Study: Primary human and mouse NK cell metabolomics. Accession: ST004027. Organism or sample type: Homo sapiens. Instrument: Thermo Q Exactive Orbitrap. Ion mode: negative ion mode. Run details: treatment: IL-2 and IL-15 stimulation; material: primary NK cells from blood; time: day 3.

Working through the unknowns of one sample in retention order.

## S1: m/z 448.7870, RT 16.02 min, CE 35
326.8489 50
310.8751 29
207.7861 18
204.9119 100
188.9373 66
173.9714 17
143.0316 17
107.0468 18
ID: Reads as inorganic or metal-containing ion.

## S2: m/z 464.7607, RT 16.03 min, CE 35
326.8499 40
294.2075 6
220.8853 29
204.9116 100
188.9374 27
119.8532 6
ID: Reads as inorganic or metal-containing ion.

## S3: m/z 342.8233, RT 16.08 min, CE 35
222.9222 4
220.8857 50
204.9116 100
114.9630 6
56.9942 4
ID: Reads as inorganic or metal-containing ion.

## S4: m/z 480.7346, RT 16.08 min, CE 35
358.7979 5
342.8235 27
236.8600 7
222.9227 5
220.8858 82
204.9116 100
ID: Reads as inorganic or metal-containing ion.

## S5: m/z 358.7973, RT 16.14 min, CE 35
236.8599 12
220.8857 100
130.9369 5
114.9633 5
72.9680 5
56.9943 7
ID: Reads as inorganic or metal-containing ion.

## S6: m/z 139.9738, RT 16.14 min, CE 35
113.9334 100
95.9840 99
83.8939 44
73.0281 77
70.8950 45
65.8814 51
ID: Reads as inorganic or metal-containing ion.

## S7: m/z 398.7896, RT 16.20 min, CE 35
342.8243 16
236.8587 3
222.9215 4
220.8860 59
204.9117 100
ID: Reads as inorganic or metal-containing ion.

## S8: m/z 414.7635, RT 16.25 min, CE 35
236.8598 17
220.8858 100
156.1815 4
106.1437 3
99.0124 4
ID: Reads as inorganic or metal-containing ion.

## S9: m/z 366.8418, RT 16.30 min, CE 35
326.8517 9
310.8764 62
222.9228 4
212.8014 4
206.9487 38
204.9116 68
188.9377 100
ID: Reads as inorganic or metal-containing ion.

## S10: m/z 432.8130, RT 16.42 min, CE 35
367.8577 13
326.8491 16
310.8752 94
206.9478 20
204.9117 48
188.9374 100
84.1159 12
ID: Reads as inorganic or metal-containing ion.

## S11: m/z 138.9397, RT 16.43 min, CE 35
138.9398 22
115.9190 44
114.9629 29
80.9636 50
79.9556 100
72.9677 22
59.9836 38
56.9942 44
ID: Reads as inorganic or metal-containing ion.

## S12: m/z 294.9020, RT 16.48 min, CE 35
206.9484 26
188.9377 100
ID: Reads as inorganic or metal-containing ion.

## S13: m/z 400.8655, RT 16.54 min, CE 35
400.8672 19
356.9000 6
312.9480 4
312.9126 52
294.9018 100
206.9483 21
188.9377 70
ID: Reads as inorganic or metal-containing ion.

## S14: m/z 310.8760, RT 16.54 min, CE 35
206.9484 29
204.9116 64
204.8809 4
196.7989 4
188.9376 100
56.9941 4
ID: Reads as inorganic or metal-containing ion.

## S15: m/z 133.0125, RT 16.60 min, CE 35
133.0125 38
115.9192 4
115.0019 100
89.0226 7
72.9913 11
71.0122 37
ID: Mass differences fit H2O to 115.0019, C2H4O2 to 72.9913. Formula: undetermined. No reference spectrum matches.

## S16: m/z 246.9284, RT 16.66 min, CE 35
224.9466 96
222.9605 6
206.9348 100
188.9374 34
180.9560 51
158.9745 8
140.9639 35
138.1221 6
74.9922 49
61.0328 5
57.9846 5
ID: Reads as inorganic or metal-containing ion.

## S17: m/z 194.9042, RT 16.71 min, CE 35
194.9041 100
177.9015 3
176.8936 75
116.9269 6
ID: Reads as inorganic or metal-containing ion.

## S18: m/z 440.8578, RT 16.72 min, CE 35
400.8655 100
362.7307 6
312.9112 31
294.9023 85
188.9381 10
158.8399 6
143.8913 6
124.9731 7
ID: Reads as inorganic or metal-containing ion.

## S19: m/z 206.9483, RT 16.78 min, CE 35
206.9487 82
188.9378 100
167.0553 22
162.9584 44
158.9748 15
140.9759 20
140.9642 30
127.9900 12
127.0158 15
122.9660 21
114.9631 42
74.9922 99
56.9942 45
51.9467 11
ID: Mass differences fit H2O to 188.9378, CO2 to 162.9584. Formula: undetermined. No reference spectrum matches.

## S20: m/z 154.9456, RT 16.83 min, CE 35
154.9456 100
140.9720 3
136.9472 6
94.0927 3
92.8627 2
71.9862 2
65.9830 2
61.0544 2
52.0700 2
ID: Reads as inorganic or metal-containing ion. The spectrum may be mixed.

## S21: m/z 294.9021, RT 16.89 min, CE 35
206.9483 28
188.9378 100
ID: Reads as inorganic or metal-containing ion.

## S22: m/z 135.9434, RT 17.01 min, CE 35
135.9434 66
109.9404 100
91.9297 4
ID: Reads as inorganic or metal-containing ion.

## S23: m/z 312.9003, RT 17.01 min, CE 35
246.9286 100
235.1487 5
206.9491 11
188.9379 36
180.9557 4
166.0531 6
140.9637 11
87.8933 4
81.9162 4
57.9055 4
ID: Reads as inorganic or metal-containing ion.

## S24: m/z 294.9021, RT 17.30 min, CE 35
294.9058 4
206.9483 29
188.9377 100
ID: Reads as inorganic or metal-containing ion.

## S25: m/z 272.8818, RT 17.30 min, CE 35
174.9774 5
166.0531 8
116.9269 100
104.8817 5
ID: Reads as inorganic or metal-containing ion.
